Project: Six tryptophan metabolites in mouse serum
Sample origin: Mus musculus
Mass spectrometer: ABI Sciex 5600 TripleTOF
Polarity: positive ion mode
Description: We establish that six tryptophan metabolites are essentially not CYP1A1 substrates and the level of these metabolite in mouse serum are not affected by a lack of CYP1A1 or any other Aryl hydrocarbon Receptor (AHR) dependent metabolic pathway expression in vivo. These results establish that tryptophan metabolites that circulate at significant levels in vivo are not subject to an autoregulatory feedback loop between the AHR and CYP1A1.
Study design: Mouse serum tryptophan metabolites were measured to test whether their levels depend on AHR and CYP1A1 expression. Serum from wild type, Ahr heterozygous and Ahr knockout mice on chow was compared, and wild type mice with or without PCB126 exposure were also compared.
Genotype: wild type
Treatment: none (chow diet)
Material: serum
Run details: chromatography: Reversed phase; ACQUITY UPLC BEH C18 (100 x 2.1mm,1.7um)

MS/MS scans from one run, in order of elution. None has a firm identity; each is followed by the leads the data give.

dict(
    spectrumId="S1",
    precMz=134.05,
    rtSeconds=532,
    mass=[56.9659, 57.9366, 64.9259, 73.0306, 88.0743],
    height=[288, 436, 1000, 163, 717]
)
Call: Reads as inorganic or metal-containing ion. This scan alone may not settle the call. Confidence 0.78.

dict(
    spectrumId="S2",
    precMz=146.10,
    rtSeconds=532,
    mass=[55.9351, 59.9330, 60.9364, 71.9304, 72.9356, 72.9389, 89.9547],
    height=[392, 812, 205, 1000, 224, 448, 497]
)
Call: Reads as inorganic or metal-containing ion. This scan alone may not settle the call. Confidence 0.78.

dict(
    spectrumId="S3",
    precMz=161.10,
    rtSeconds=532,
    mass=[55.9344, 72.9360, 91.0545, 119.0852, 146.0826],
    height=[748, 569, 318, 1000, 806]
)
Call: Reads as inorganic or metal-containing ion. This scan alone may not settle the call. Confidence 0.78.

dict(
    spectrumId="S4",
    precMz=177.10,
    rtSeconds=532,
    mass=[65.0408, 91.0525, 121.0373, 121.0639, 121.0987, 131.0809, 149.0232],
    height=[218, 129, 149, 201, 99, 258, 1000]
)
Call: Reads as inorganic or metal-containing ion. This scan alone may not settle the call. Confidence 0.78.

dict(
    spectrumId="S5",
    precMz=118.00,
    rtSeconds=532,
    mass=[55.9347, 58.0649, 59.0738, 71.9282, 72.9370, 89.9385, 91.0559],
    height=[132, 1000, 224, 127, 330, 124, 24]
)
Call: Reads as inorganic or metal-containing ion. This scan alone may not settle the call. Confidence 0.78.

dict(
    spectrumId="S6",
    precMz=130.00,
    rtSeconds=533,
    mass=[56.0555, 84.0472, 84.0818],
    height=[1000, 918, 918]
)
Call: Reads as inorganic or metal-containing ion. This scan alone may not settle the call. Confidence 0.78.

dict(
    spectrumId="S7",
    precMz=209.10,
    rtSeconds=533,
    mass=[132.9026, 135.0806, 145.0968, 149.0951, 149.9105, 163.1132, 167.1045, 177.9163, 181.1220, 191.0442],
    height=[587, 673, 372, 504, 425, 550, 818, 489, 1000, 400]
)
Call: Reads as inorganic or metal-containing ion. This scan alone may not settle the call. Confidence 0.78.

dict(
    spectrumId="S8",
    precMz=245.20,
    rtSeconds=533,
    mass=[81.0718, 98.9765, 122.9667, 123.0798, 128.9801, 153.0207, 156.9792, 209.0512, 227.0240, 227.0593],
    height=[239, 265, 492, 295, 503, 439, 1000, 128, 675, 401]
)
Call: Reads as inorganic or metal-containing ion. This scan alone may not settle the call. Confidence 0.78.
